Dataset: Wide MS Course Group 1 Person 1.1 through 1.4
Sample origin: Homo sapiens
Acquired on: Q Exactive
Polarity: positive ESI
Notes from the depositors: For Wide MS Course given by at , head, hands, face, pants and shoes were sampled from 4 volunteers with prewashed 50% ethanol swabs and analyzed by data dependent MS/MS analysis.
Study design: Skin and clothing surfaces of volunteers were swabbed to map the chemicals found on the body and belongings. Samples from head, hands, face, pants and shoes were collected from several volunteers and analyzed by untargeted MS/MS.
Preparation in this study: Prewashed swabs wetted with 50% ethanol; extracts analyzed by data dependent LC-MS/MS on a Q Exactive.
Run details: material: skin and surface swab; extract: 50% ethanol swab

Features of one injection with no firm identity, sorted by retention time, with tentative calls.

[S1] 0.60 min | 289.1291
83.050|4; 86.097|17 "C5H12N+"; 95.050|4 "C6H7O+"; 111.044|15 "C6H7O2+"; 123.044|43 "C7H7O2+"; 127.040|12; 135.044|34 "C8H7O2+"; 139.039|79 "C7H7O3+"; 147.046|14; 151.041|14; 161.061|4; 163.041|9; 165.057|9 "C12H7N+•"; 172.992|4; 173.131|11; 176.121|11 "C12H16O+•"; 192.913|5; 201.044|6; 201.126|4; 207.068|9; 212.074|9; 220.909|4; 230.060|4; 230.081|63 "C13H12NO3+"; 231.089|9 "C11H11N4O2+"; 248.903|4; 271.123|9; 289.129|100 "C14H17N4O3+ (precursor)"
-> C14H17N4O3+; most likely C14H16N4O3 as [M+H]+. No structure assigned. Confidence 0.75.

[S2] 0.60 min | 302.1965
81.071|3; 84.082|4 "C5H10N+"; 85.029|4 "C4H5O2+"; 85.066|4; 86.097|6 "C5H12N+"; 95.087|3; 102.092|64 "C5H12NO+"; 109.066|3 "C7H9O+"; 123.046|11; 123.119|18; 124.122|2; 137.060|22 "C8H9O2+"; 139.040|4 "C7H7O3+"; 141.055|3 "C7H9O3+"; 145.051|10 "C9H7NO+•"; 147.046|12; 151.039|34 "C8H7O3+"; 157.135|2; 162.078|12; 165.057|3; 167.072|3; 181.052|3; 193.053|2; 202.110|39; 203.056|8; 203.113|4; 207.068|3; 302.196|100 "C15H28NO5+ (precursor)"
-> Tentatively CC1(C)CC(OC(=O)CCC(=O)O)CC(C)(C)N1CCO (C15H27NO5, [M+H]+). This scan alone may not settle the call. Confidence 0.66.
Ranked candidates for C15H27NO5 [M+H]+: CC1(C)CC(OC(=O)CCC(=O)O)CC(C)(C)N1CCO 66% | something else 34%

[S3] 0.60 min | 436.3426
125.062|4; 131.018|4; 143.877|4; 149.023|100 "C8H5O3+"; 150.028|12; 167.036|22; 234.950|5; 387.732|4
-> C26H46NO4+; most likely C26H42O4 as [M+NH4]+. No structure assigned. Class: Benzene and substituted derivatives. Confidence 0.83.
Ranked candidates for C26H42O4 [M+NH4]+: Dinonyl phthalate, CCCCCCCCCOC(=O)c1ccccc1C(=O)OCCCCCCCCC 10% | dinonan-2-yl benzene-1,3-dicarboxylate, CCCCCCCC(C)OC(=O)c1cccc(C(=O)OC(C)CCCCCCC)c1 3% | Di(2,6-dimethyl-4-heptyl) phthalate, CC(C)CC(CC(C)C)OC(=O)c1ccccc1C(=O)OC(CC(C)C)CC(C)C 3% | something else 84%

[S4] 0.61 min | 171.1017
79.055|15 "C6H7+"; 81.070|26 "C6H9+"; 83.050|20 "C5H7O+"; 83.086|14 "C6H11+"; 89.071|55; 89.940|17; 93.070|18 "C7H9+"; 95.050|68 "C6H7O+"; 97.065|37 "C6H9O+"; 99.045|22 "C5H7O2+"; 99.081|25 "C6H11O+"; 100.113|12; 107.086|17 "C8H11+"; 107.952|16; 109.065|34 "C7H9O+"; 111.046|33; 111.081|50 "C7H11O+"; 113.060|16 "C6H9O2+"; 113.964|16; 125.061|36; 125.096|11; 125.961|22; 127.076|23 "C7H11O2+"; 130.966|37; 139.039|32; 148.977|100; 153.091|60 "C9H13O2+"; 155.107|23
-> C9H15O3+; most likely C9H14O3 as [M+H]+. No structure assigned. Confidence 0.97.

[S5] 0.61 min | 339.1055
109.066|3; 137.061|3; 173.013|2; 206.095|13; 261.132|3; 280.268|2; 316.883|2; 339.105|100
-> Ion formula probably C14H20NaO8+. This ion alone may not settle the call.

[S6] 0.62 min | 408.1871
167.070|100 "C9H11O3+"; 168.076|11; 211.097|16 "C11H15O4+"; 229.107|11 "C11H17O5+"
-> [M+NH4]+ of C17H26O10; a weak lead is COc1cc(CC(O)CO)cc(OC)c1OC1OC(CO)C(O)C(O)C1O or something close to it. Confidence 0.53.
Ranked candidates for C17H26O10 [M+NH4]+: COc1cc(CC(O)CO)cc(OC)c1OC1OC(CO)C(O)C(O)C1O 53% | Todatriol glucoside, COc1cc(CC(O)COC2OC(CO)C(O)C(O)C2O)cc(O)c1OC 10% | COc1cc(CC(O)COC2OC(CO)C(O)C(O)C2O)cc(OC)c1O 6% | something else 31%

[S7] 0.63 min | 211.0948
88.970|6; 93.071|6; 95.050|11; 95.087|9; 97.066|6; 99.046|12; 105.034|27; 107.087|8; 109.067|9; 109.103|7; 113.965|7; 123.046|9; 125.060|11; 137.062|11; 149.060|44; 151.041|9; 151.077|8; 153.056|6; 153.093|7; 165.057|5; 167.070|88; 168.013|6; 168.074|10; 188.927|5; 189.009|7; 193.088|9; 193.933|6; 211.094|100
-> Ion formula probably C9H16NaO4+. The call may need more than this one scan.

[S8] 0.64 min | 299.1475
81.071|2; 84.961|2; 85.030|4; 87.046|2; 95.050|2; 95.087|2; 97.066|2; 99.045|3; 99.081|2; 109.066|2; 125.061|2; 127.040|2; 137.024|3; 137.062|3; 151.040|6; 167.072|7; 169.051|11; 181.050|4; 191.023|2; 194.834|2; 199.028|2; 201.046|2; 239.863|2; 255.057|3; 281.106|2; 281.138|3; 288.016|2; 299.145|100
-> Precursor loses H2O to 281.138.

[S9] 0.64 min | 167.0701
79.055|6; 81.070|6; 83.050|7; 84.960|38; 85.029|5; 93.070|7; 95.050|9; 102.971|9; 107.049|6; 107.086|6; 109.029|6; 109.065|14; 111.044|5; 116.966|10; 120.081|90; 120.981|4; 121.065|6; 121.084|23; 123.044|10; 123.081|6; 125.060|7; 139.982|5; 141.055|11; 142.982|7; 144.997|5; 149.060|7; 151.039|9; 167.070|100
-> By mass alone: 141.055 C7H9O3+, 125.060 C7H9O2+, 123.044 C7H7O2+, 121.065 C8H9O+, 111.044 C6H7O2+, 109.065 C7H9O+, 109.029 C6H5O2+, 107.086 C8H11+, 107.049 C7H7O+, 95.050 C6H7O+, 93.070 C7H9+, 85.029 C4H5O2+, 83.050 C5H7O+, 81.070 C6H9+, 79.055 C6H7+.

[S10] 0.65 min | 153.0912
79.055|8 "C6H7+"; 81.070|11 "C6H9+"; 83.050|6 "C5H7O+"; 85.065|5 "C5H9O+"; 90.948|17; 93.070|12 "C7H9+"; 95.050|100 "C6H7O+"; 95.086|11 "C7H11+"; 96.053|5; 97.065|17 "C6H9O+"; 99.044|12 "C5H7O2+"; 107.049|11 "C7H7O+"; 107.086|7 "C8H11+"; 109.065|20 "C7H9O+"; 109.101|5 "C8H13+"; 111.044|26 "C6H7O2+"; 111.081|27 "C7H11O+"; 113.964|93; 125.060|15 "C7H9O2+"; 127.076|4 "C7H11O2+"; 130.982|12; 131.974|43; 135.080|5; 137.023|21; 137.060|6 "C8H9O2+"; 137.096|6; 149.962|5; 153.091|13 "C9H13O2+ (precursor)"
-> C9H13O2+; most likely C9H12O2 as [M+H]+. No structure assigned. Confidence 0.70.

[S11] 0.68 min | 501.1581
122.934|1; 137.060|8 "C8H9O2+"; 152.809|1; 206.058|4 "C11H10O4+•"; 207.065|1 "C11H11O4+"; 289.907|1; 317.084|17 "C11H18NaO9+"; 318.093|3; 369.122|1; 501.157|100 "C20H30NaO13+ (precursor)"
-> [M+Na]+ of C20H30O13; a weak lead is COc1cc(OC)c(OC2OC(COC3OCC(O)(CO)C3O)C(O)C(O)C2O)c(OC)c1 or something close to it. Class: Organooxygen compounds. Confidence 0.51.

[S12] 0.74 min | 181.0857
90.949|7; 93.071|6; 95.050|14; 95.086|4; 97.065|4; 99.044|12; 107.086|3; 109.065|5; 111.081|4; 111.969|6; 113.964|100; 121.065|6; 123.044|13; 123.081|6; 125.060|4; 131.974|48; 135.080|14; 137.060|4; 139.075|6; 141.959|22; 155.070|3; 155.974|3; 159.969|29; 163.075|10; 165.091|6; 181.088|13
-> Ion formula probably C10H13O3+. Much of the strong signal is not assigned to this ion.

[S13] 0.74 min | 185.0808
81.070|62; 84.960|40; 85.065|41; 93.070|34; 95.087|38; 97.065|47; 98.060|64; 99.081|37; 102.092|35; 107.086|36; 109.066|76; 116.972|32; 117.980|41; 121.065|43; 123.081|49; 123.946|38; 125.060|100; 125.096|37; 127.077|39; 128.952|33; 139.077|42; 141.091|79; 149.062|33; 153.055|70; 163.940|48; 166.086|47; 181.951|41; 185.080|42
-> Composition C9H13O4+; not identified further. This scan alone may not settle the call.

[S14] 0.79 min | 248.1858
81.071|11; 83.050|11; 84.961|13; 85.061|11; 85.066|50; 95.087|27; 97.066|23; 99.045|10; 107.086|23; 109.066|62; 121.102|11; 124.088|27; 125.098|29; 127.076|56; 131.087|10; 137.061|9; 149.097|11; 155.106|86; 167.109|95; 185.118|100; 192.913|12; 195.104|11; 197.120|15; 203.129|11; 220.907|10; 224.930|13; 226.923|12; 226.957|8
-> Ion formula probably C12H26NO4+.

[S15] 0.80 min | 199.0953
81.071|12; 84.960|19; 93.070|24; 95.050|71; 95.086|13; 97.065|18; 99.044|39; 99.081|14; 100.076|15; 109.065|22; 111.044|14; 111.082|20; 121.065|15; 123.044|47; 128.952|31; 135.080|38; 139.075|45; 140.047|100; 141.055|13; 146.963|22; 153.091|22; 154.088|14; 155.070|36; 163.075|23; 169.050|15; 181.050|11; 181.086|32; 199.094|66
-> Precursor loses H2O to 181.086, 2 H2O to 163.075, CH2O2 to 153.091, C2H4O2 to 139.075. By mass alone: 141.055 C7H9O3+, 123.044 C7H7O2+, 121.065 C8H9O+, 111.044 C6H7O2+, 109.065 C7H9O+, 99.081 C6H11O+, 99.044 C5H7O2+, 97.065 C6H9O+, 95.086 C7H11+, 95.050 C6H7O+, 93.070 C7H9+.

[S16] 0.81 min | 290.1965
84.961|7; 86.098|9; 95.050|4; 111.045|5 "C6H7O2+"; 123.044|52 "C7H7O2+"; 127.077|15; 131.083|13; 135.045|8; 136.048|5; 139.039|100 "C7H7O3+"; 140.043|11; 147.045|6 "C9H7O2+"; 151.040|4; 161.061|5; 163.041|5; 165.057|14; 171.103|6; 174.104|5; 176.118|37; 191.110|4; 205.992|8; 207.068|5; 230.083|12; 231.088|6; 245.115|5; 249.982|4; 267.887|15; 267.994|8
-> Ion formula probably C14H28NO5+. The call may need more than this one scan. Confidence 0.54.

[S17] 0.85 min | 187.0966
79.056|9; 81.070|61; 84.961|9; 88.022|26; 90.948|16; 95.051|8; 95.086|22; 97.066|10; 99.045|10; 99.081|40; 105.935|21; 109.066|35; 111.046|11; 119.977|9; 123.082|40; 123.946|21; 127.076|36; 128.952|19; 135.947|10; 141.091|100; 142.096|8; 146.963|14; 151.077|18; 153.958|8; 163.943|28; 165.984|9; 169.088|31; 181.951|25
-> Composition C9H15O4+; not identified further. This scan alone may not settle the call.

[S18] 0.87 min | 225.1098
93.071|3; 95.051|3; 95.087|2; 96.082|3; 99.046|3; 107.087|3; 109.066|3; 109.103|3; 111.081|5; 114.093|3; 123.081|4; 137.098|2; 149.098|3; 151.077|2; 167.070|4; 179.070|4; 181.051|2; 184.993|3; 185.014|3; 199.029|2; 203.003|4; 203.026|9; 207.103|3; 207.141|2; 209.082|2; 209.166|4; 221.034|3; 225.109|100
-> Ion formula probably C10H18NaO4+. This scan alone may not settle the call.

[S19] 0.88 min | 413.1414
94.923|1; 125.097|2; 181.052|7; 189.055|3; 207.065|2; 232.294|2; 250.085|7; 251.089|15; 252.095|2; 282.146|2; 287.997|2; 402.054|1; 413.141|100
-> C17H26NaO10+; most likely C17H26O10 as [M+Na]+. No structure assigned.
